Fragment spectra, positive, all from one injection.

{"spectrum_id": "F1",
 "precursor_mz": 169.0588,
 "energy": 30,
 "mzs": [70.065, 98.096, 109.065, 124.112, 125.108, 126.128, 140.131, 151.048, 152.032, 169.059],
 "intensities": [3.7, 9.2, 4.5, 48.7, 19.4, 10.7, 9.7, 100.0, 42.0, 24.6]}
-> Likely Glutamine, NC(=O)CCC(N)C(=O)O (C5H10N2O3, [M+Na]+). Likely class: Carboxylic acids and derivatives. Estimated probability 0.86. Retention 526 s.
Peak formulas, by exact mass: 169.059: precursor; 152.032: C5H7NNaO3+; 151.048: C5H8N2NaO2+
Ranked candidates for C5H10N2O3 [M+Na]+: 86% Glutamine, NC(=O)CCC(N)C(=O)O; 3% Isoglutamine, NC(=O)C(N)CCC(=O)O; 11% none of these

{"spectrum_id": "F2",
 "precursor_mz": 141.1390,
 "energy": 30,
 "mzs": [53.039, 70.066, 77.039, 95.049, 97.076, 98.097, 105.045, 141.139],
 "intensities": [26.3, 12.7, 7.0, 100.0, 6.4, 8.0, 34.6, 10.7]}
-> Likely formula C8H16N2 ([M+H]+, ion C8H17N2+). Much of the strong signal is not assigned to this ion. The spectrum may be mixed. Retention 528 s.

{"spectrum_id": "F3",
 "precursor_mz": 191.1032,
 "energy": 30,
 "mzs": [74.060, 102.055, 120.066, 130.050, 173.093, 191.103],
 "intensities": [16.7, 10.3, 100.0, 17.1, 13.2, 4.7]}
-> Tentatively alanyl-threonine, CC(N)C(=O)NC(C(=O)O)C(C)O or a related isomer (C7H14N2O4, [M+H]+). Estimated probability 0.53. Retention 528 s.
Peak formulas, by exact mass: 191.103: precursor; 173.093: C7H13N2O3+; 130.050: C5H8NO3+; 120.066: C4H10NO3+; 102.055: C4H8NO2+; 74.060: C3H8NO+
Ranked candidates for C7H14N2O4 [M+H]+: 53% alanyl-threonine, CC(N)C(=O)NC(C(=O)O)C(C)O; 47% none of these

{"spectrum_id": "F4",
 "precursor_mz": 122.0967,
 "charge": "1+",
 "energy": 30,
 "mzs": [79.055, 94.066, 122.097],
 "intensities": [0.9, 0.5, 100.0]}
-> Likely formula C8H11N ([M+H]+, ion C8H12N+). A better scan would help confirm this. Estimated probability 0.71. Retention 529 s.
Peak formulas, by exact mass: 122.097: precursor; 94.066: C6H8N+; 79.055: C6H7+
Ranked candidates for C8H11N [M+H]+: 24% N-ethylaniline, CCNc1ccccc1; 6% 2-Ethylaniline, CCc1ccccc1N; 70% none of these

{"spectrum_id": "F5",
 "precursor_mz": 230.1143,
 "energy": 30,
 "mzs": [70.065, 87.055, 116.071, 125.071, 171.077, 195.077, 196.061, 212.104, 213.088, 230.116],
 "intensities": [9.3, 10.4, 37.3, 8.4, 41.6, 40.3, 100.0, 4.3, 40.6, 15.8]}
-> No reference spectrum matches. No confident formula. Mass differences fit NH3 to 213.088, H2O + NH3 to 195.077. By mass alone: 171.077 C7H11N2O3+, 125.071 C6H9N2O+, 116.071 C5H10NO2+, 87.055 C3H7N2O+, 70.065 C4H8N+. Retention 529 s.

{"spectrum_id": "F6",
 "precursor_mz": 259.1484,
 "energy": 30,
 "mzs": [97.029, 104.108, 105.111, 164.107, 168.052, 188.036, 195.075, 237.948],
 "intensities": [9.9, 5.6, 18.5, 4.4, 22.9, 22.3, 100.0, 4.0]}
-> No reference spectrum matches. No confident formula. By mass alone: 104.108 C5H14NO+, 97.029 C5H5O2+. Retention 531 s.

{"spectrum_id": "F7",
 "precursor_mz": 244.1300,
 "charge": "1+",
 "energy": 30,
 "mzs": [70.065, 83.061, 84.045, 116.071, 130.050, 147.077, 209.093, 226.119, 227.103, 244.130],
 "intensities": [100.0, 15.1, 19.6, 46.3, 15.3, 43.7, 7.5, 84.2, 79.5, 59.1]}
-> Tentatively glutaminylproline, NC(=O)CCC(N)C(=O)N1CCCC1C(=O)O or a related isomer (C10H17N3O4, [M+H]+). Likely class: Carboxylic acids and derivatives. Estimated probability 0.60. Retention 531 s.
Peak formulas, by exact mass: 244.130: precursor; 227.103: C10H15N2O4+; 226.119: C10H16N3O3+; 209.093: C10H13N2O3+; 147.077: C5H11N2O3+; 130.050: C5H8NO3+; 116.071: C5H10NO2+; 84.045: C4H6NO+; 83.061: C4H7N2+; 70.065: C4H8N+
Ranked candidates for C10H17N3O4 [M+H]+: 60% glutaminylproline, NC(=O)CCC(N)C(=O)N1CCCC1C(=O)O; 40% none of these

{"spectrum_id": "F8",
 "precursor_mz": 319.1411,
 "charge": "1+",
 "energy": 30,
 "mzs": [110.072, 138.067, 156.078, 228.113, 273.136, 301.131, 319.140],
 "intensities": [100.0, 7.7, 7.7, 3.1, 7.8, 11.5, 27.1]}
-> Tentatively histidyltyrosine, NC(Cc1cnc[nH]1)C(=O)NC(Cc1ccc(O)cc1)C(=O)O or a related isomer (C15H18N4O4, [M+H]+). Estimated probability 0.52. Retention 535 s.
Peak formulas, by exact mass: 319.140: precursor; 301.131: C15H17N4O3+; 273.136: C14H17N4O2+; 156.078: C6H10N3O2+; 138.067: C6H8N3O+; 110.072: C5H8N3+
Ranked candidates for C15H18N4O4 [M+H]+: 35% histidyltyrosine, NC(Cc1cnc[nH]1)C(=O)NC(Cc1ccc(O)cc1)C(=O)O; 65% none of these

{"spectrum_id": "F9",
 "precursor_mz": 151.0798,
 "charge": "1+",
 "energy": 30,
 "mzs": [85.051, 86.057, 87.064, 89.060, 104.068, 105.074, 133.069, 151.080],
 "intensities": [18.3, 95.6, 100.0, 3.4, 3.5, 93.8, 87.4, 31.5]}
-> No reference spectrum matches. No confident formula. Mass differences fit H2O to 133.069, CH2O2 to 105.074, CH2O2 + H2O to 87.064. Retention 535 s.

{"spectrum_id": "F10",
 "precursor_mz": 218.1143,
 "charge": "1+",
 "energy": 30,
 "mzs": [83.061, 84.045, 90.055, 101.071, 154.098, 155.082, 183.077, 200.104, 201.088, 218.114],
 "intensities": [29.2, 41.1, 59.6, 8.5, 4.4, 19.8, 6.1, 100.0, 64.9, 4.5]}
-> Tentatively H-Gln-Ala-OH, CC(NC(=O)C(N)CCC(N)=O)C(=O)O or a related isomer (C8H15N3O4, [M+H]+). Likely class: Carboxylic acids and derivatives. Estimated probability 0.53. Retention 536 s.
Peak formulas, by exact mass: 218.114: precursor; 201.088: C8H13N2O4+; 200.104: C8H14N3O3+; 183.077: C8H11N2O3+; 155.082: C7H11N2O2+; 154.098: C7H12N3O+; 101.071: C4H9N2O+; 90.055: C3H8NO2+; 84.045: C4H6NO+; 83.061: C4H7N2+
Ranked candidates for C8H15N3O4 [M+H]+: 53% H-Gln-Ala-OH, CC(NC(=O)C(N)CCC(N)=O)C(=O)O; 47% none of these

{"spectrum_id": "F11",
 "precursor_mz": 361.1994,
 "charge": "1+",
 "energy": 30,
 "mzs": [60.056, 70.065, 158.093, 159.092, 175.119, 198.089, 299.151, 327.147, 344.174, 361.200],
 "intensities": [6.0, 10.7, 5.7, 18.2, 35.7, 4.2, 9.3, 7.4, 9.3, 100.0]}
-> Tentatively tryptophylarginine, NC(N)=NCCCC(NC(=O)C(N)Cc1c[nH]c2ccccc12)C(=O)O or a related isomer (C17H24N6O3, [M+H]+). Likely class: Carboxylic acids and derivatives. Estimated probability 0.52. Retention 536 s.
Peak formulas, by exact mass: 361.200: precursor; 344.174: C17H22N5O3+; 299.151: C16H19N4O2+; 175.119: C6H15N4O2+; 159.092: C10H11N2+; 158.093: C6H12N3O2+; 70.065: C4H8N+
Ranked candidates for C17H24N6O3 [M+H]+: 23% N=C(N)NCCCC(N)C(=O)NC(Cc1c[nH]c2ccccc12)C(=O)O; 16% tryptophylarginine, NC(N)=NCCCC(NC(=O)C(N)Cc1c[nH]c2ccccc12)C(=O)O; 9% NC(N)=NCCCC(N)C(=O)OC(=O)C(N)Cc1c[nH]c2ccccc12; 52% none of these

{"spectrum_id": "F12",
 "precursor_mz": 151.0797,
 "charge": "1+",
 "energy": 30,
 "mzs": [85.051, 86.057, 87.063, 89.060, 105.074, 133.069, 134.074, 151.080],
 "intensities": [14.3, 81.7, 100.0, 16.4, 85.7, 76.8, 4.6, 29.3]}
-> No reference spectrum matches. No confident formula. Mass differences fit H2O to 133.069, CH2O2 to 105.074, CH2O2 + H2O to 87.063. By mass alone: 89.060 C4H9O2+. Possible markers: 89.060 (polyethylene glycol unit). Retention 538 s.

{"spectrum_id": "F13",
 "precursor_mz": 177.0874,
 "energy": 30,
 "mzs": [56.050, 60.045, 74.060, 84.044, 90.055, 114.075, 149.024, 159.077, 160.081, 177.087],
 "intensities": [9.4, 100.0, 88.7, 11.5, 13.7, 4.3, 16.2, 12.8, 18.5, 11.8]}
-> Tentatively H-ser-ala-oh, CC(NC(=O)C(N)CO)C(=O)O or a related isomer (C6H12N2O4, [M+H]+). Likely class: Carboxylic acids and derivatives. Estimated probability 0.60. Retention 540 s.
Peak formulas, by exact mass: 177.087: precursor; 159.077: C6H11N2O3+; 90.055: C3H8NO2+; 84.044: C4H6NO+; 74.060: C3H8NO+; 60.045: C2H6NO+; 56.050: C3H6N+
Ranked candidates for C6H12N2O4 [M+H]+: 60% H-ser-ala-oh, CC(NC(=O)C(N)CO)C(=O)O; 40% none of these

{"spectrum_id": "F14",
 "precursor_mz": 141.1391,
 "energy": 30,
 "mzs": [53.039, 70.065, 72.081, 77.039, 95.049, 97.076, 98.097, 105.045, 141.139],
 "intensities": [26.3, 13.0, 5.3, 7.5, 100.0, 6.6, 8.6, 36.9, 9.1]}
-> Likely formula C8H16N2 ([M+H]+, ion C8H17N2+). Much of the strong signal is not assigned to this ion. The spectrum may be mixed. Retention 540 s.

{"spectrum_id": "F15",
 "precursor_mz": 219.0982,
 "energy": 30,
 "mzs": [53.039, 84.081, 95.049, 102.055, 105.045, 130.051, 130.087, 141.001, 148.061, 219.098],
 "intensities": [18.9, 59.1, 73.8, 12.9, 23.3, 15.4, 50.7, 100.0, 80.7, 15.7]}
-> The ion is C8H15N2O5+. Likely class: Carboxylic acids and derivatives. Estimated probability 1.00. The spectrum may be mixed. Retention 540 s.
Peak formulas, by exact mass: 219.098: precursor; 148.061: C5H10NO4+; 130.087: C6H12NO2+; 130.051: C5H8NO3+; 105.045: C6H5N2+; 102.055: C4H8NO2+; 95.049: C6H7O+; 84.081: C5H10N+; 53.039: C4H5+

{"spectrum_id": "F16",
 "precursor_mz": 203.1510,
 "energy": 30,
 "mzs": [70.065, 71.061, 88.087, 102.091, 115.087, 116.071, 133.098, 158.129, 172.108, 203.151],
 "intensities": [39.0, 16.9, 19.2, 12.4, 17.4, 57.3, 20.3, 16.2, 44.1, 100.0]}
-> [M+H]+ of C8H18N4O2; best candidate, uncertain: Symmetric dimethylarginine, CN=C(NC)NCCCC(N)C(=O)O. Estimated probability 0.51. Retention 541 s.
Peak formulas, by exact mass: 203.151: precursor; 172.108: C7H14N3O2+; 158.129: C7H16N3O+; 133.098: C5H13N2O2+; 116.071: C5H10NO2+; 115.087: C5H11N2O+; 102.091: C5H12NO+; 88.087: C3H10N3+; 71.061: C3H7N2+; 70.065: C4H8N+
Ranked candidates for C8H18N4O2 [M+H]+: 51% Symmetric dimethylarginine, CN=C(NC)NCCCC(N)C(=O)O; 12% N,N-dimethylarginine, [H]N=C(NCCCC(N)C(=O)O)N(C)C; 37% none of these

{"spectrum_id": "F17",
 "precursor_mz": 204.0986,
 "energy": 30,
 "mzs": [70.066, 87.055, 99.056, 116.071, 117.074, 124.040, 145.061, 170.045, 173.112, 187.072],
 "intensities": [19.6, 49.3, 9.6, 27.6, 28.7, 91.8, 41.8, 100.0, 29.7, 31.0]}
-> The ion is C7H14N3O4+. Likely class: Carboxylic acids and derivatives. Estimated probability 1.00. Retention 542 s.
Peak formulas, by exact mass: 187.072: C7H11N2O4+; 145.061: C5H9N2O3+; 124.040: C6H6NO2+; 116.071: C5H10NO2+; 99.056: C4H7N2O+; 87.055: C3H7N2O+; 70.066: C4H8N+

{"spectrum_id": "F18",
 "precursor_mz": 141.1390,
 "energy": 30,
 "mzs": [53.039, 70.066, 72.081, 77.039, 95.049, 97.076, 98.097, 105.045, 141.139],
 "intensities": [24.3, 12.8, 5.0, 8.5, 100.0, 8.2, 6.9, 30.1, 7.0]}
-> Likely formula C8H16N2 ([M+H]+, ion C8H17N2+). Much of the strong signal is not assigned to this ion. The spectrum may be mixed. Retention 544 s.

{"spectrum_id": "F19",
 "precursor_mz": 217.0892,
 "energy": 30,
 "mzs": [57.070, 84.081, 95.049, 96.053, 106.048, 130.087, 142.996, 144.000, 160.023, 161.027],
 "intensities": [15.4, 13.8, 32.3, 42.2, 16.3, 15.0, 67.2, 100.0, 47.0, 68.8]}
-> Likely magnesium adduct ion: MgC4H16N3O4Na+. Estimated probability 0.55. Retention 544 s.

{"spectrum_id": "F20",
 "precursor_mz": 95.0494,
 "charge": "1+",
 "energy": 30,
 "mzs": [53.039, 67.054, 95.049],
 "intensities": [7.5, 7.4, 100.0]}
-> [M+H]+ of C6H6O; best candidate, uncertain: Phenol, Oc1ccccc1. Estimated probability 0.70. Retention 545 s.
Peak formulas, by exact mass: 95.049: precursor; 67.054: C5H7+; 53.039: C4H5+
Ranked candidates for C6H6O [M+H]+: 70% Phenol, Oc1ccccc1; 4% bicyclo[2.2.0]hex-5-en-2-one, O=C1CC2C=CC12; 26% none of these

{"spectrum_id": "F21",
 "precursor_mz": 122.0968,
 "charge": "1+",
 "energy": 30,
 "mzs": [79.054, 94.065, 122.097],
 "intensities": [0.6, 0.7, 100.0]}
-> The ion is C8H12N+. A better scan would help confirm this. Estimated probability 0.97. Retention 546 s.
Peak formulas, by exact mass: 122.097: precursor; 94.065: C6H8N+; 79.054: C6H7+
Ranked candidates for C8H11N [M+H]+: 6% 2-(cyclohexen-1-yl)acetonitrile, N#CCC1=CCCCC1; 4% C=C1CCN2C=CCC12 (in silico); 90% none of these

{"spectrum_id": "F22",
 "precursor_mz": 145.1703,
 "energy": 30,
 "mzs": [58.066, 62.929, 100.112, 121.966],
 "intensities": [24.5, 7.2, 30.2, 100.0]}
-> Tentative composition C8H21N2+. Much of the strong signal is not assigned to this ion. The spectrum may be mixed. Retention 546 s.

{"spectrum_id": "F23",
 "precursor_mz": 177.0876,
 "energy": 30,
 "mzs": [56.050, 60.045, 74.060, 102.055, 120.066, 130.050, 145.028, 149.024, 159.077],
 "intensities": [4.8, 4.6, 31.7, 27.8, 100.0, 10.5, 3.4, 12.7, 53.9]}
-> [M+H]+ of C6H12N2O4; probably Glycyl-dl-threonine, CC(O)C(NC(=O)CN)C(=O)O or a near isomer. Likely class: Carboxylic acids and derivatives. Estimated probability 0.75. Retention 546 s.
Peak formulas, by exact mass: 159.077: C6H11N2O3+; 130.050: C5H8NO3+; 120.066: C4H10NO3+; 102.055: C4H8NO2+; 74.060: C3H8NO+; 60.045: C2H6NO+; 56.050: C3H6N+
Ranked candidates for C6H12N2O4 [M+H]+: 75% Glycyl-dl-threonine, CC(O)C(NC(=O)CN)C(=O)O; 25% none of these

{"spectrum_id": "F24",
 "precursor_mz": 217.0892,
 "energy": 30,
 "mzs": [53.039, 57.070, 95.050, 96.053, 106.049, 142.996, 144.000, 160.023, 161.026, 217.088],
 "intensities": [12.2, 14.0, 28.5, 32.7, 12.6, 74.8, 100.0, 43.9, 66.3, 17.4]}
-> Likely magnesium adduct ion: MgC4H16N3O4Na+. Estimated probability 0.55. Retention 548 s.

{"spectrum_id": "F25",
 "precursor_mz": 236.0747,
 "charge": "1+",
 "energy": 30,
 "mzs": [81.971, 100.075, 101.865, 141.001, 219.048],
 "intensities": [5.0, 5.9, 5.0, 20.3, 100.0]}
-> Tentative composition C12H14NO2S+. Estimated probability 0.77. Retention 548 s.
Peak formulas, by exact mass: 219.048: C12H11O2S+; 141.001: C6H5O2S+

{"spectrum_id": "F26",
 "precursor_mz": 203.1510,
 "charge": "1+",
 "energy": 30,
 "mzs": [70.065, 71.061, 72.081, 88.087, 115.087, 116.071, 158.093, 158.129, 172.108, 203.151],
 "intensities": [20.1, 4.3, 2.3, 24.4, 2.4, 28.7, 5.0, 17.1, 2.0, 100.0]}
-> [M+H]+ of C8H18N4O2; best candidate, uncertain: Symmetric dimethylarginine, CN=C(NC)NCCCC(N)C(=O)O. Likely class: Carboxylic acids and derivatives. Estimated probability 0.53. Retention 548 s.
Peak formulas, by exact mass: 203.151: precursor; 172.108: C7H14N3O2+; 158.129: C7H16N3O+; 158.093: C6H12N3O2+; 116.071: C5H10NO2+; 115.087: C5H11N2O+; 88.087: C3H10N3+; 72.081: C4H10N+; 71.061: C3H7N2+; 70.065: C4H8N+
Ranked candidates for C8H18N4O2 [M+H]+: 53% Symmetric dimethylarginine, CN=C(NC)NCCCC(N)C(=O)O; 12% N,N-dimethylarginine, [H]N=C(NCCCC(N)C(=O)O)N(C)C; 35% none of these

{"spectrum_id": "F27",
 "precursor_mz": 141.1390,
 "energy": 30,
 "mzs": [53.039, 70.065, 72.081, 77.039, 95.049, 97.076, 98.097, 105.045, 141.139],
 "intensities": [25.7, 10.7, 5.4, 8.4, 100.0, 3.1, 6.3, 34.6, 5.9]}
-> Likely formula C8H16N2 ([M+H]+, ion C8H17N2+). Much of the strong signal is not assigned to this ion. The spectrum may be mixed. Retention 548 s.

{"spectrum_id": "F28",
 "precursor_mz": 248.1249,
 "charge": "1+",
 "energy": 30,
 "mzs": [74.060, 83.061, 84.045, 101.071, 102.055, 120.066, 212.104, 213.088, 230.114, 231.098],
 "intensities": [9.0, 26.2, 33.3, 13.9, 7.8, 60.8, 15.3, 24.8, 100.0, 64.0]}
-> Tentatively Glutaminyl-threonine, CC(O)C(NC(=O)C(N)CCC(N)=O)C(=O)O or a related isomer (C9H17N3O5, [M+H]+). Likely class: Carboxylic acids and derivatives. Estimated probability 0.59. Retention 550 s.
Peak formulas, by exact mass: 231.098: C9H15N2O5+; 230.114: C9H16N3O4+; 213.088: C9H13N2O4+; 212.104: C9H14N3O3+; 120.066: C4H10NO3+; 102.055: C4H8NO2+; 101.071: C4H9N2O+; 84.045: C4H6NO+; 83.061: C4H7N2+; 74.060: C3H8NO+
Ranked candidates for C9H17N3O5 [M+H]+: 59% Glutaminyl-threonine, CC(O)C(NC(=O)C(N)CCC(N)=O)C(=O)O; 41% none of these

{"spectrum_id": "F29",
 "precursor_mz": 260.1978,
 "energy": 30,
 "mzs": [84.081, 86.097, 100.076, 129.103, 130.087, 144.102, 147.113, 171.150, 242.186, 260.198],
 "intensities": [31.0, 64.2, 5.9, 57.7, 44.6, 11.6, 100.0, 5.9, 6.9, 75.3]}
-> Likely formula C12H25N3O3 ([M+H]+, ion C12H26N3O3+). Likely class: Carboxylic acids and derivatives. Estimated probability 1.00. Retention 551 s.
Peak formulas, by exact mass: 260.198: precursor; 242.186: C12H24N3O2+; 171.150: C9H19N2O+; 147.113: C6H15N2O2+; 144.102: C7H14NO2+; 130.087: C6H12NO2+; 129.103: C6H13N2O+; 100.076: C5H10NO+; 86.097: C5H12N+; 84.081: C5H10N+
Ranked candidates for C12H25N3O3 [M+H]+: 20% isoleucyl-lysine, CCC(C)C(N)C(=O)NC(CCCCN)C(=O)O; 12% leucyllysine, CC(C)CC(N)C(=O)NC(CCCCN)C(=O)O; 68% none of these

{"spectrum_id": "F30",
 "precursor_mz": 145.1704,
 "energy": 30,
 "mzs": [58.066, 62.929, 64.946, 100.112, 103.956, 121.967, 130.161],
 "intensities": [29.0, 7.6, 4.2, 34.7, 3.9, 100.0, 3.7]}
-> Tentative composition C8H21N2+. Much of the strong signal is not assigned to this ion. The spectrum may be mixed. Retention 551 s.

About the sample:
Sample origin: Homo sapiens
Mass spectrometer: Thermo Q Exactive Plus Orbitrap
Sample: material: jejunum lumen supernatant; method: HILIC, positive mode; time: time point 14; factor: Time point 14
Title: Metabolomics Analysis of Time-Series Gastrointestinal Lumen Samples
